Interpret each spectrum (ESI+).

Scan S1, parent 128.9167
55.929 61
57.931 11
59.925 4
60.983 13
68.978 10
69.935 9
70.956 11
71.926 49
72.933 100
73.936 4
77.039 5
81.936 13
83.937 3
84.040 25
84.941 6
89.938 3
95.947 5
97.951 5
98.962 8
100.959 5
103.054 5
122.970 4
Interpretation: Reads as inorganic or metal-containing ion. This scan alone may not settle the call. RT 34 s.

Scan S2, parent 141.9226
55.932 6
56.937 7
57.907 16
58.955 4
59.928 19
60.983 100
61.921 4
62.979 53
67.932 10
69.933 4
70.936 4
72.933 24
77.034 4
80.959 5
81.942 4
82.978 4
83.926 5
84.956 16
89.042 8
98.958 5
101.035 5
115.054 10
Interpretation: Reads as inorganic or metal-containing ion. This scan alone may not settle the call. RT 35 s.

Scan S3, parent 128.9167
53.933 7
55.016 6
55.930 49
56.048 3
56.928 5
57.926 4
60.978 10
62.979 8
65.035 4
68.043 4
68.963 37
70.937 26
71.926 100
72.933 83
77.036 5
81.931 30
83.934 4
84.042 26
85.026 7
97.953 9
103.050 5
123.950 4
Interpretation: Reads as inorganic or metal-containing ion. This scan alone may not settle the call. RT 36 s.

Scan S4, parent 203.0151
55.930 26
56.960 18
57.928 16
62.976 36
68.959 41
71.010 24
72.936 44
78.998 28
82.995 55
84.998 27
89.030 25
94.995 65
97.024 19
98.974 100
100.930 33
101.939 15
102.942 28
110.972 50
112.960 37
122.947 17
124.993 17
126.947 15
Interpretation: No confident formula. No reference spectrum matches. RT 41 s.

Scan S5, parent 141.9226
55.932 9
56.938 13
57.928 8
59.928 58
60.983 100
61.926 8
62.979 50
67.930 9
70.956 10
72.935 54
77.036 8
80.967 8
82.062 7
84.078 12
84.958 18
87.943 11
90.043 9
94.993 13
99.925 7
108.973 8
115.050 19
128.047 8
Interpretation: Reads as inorganic or metal-containing ion. This scan alone may not settle the call. RT 43 s.

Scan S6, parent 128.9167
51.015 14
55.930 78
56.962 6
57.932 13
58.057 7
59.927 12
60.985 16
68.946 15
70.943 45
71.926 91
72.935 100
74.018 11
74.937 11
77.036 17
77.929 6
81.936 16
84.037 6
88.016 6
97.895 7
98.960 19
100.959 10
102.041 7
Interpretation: Reads as inorganic or metal-containing ion. This scan alone may not settle the call. RT 43 s.

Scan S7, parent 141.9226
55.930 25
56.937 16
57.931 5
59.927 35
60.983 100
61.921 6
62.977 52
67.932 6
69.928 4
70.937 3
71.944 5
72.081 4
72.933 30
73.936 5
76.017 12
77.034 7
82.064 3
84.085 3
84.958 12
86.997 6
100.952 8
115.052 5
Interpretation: Reads as inorganic or metal-containing ion. This scan alone may not settle the call. RT 46 s.

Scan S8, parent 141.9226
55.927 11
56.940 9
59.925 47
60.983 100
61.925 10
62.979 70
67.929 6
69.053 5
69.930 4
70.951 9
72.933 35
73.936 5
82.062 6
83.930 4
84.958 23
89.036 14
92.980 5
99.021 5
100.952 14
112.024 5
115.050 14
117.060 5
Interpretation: Reads as inorganic or metal-containing ion. This scan alone may not settle the call. RT 47 s.

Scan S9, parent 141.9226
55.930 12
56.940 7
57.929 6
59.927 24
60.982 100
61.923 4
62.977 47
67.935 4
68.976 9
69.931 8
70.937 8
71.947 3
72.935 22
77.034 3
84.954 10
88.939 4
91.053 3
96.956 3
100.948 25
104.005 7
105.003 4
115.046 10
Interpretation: Reads as inorganic or metal-containing ion. This scan alone may not settle the call. RT 48 s.

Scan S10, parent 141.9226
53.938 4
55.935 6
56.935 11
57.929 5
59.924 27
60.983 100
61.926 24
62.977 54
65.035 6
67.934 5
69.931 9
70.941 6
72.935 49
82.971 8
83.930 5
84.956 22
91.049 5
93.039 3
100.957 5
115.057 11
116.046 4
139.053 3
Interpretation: Reads as inorganic or metal-containing ion. This scan alone may not settle the call. RT 49 s.

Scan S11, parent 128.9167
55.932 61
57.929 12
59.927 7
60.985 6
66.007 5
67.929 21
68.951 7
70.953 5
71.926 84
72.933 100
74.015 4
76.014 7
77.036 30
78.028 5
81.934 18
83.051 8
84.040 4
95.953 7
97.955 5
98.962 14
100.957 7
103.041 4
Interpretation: Reads as inorganic or metal-containing ion. This scan alone may not settle the call. RT 50 s.

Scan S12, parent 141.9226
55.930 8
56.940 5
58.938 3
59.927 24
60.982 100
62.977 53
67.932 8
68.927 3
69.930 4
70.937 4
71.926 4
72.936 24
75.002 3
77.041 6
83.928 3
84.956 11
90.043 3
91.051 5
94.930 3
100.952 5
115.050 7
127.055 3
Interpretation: Reads as inorganic or metal-containing ion. This scan alone may not settle the call. RT 53 s.

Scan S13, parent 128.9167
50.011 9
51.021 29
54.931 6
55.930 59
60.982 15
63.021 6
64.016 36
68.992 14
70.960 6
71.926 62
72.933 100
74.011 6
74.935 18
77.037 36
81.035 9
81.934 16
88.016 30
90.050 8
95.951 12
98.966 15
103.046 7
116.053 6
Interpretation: Reads as inorganic or metal-containing ion. This scan alone may not settle the call. RT 56 s.

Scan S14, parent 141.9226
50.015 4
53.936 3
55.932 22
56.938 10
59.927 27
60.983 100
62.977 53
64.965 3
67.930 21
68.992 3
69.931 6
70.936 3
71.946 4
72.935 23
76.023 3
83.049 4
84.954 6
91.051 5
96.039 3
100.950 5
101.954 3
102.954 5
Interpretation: Reads as inorganic or metal-containing ion. RT 56 s.

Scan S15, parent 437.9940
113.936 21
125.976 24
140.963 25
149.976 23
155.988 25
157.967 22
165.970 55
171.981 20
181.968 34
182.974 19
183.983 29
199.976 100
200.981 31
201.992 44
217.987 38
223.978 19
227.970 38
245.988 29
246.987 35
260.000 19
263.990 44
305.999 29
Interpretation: Reads as inorganic or metal-containing ion. RT 59 s.

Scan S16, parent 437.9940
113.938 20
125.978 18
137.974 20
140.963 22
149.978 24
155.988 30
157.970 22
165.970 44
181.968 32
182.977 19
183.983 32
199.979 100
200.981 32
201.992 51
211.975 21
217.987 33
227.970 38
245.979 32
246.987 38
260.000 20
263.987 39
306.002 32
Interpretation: Reads as inorganic or metal-containing ion. RT 61 s.

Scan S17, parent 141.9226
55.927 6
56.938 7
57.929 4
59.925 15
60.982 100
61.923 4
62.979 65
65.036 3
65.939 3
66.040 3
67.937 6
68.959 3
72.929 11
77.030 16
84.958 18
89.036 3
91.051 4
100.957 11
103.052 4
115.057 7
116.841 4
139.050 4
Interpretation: Reads as inorganic or metal-containing ion. This scan alone may not settle the call. RT 64 s.

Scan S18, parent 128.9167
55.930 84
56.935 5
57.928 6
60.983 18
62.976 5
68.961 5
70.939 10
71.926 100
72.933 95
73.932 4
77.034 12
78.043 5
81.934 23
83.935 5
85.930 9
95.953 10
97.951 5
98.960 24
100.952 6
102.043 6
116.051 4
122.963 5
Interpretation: Reads as inorganic or metal-containing ion. RT 65 s.

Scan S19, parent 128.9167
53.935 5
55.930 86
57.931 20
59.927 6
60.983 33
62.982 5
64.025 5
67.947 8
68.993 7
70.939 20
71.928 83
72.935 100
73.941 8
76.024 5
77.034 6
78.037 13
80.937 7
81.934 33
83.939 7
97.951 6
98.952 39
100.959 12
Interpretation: Reads as inorganic or metal-containing ion. This scan alone may not settle the call. RT 66 s.

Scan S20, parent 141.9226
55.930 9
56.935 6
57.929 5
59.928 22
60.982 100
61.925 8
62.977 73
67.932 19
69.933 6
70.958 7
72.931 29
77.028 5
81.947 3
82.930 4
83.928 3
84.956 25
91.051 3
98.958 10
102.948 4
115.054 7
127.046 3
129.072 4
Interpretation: Reads as inorganic or metal-containing ion. This scan alone may not settle the call. RT 68 s.

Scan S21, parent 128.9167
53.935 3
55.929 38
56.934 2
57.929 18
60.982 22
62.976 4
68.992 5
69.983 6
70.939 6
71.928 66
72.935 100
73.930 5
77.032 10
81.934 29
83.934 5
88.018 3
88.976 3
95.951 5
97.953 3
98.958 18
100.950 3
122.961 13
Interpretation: Reads as inorganic or metal-containing ion. RT 68 s.

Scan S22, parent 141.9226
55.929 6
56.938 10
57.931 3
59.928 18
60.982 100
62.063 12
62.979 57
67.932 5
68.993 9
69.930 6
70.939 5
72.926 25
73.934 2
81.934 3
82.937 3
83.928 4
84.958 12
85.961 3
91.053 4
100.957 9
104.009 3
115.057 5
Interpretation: Reads as inorganic or metal-containing ion. This scan alone may not settle the call. RT 69 s.

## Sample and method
Source: Tasmannia piperita
Acquired on: Xevo G2 XS Tof
Preparation in this study: Plant extract analysed by UPLC-QTOF (Xevo G2 XS) in data-dependent acquisition mode.
This injection: material: plant extract
Dataset: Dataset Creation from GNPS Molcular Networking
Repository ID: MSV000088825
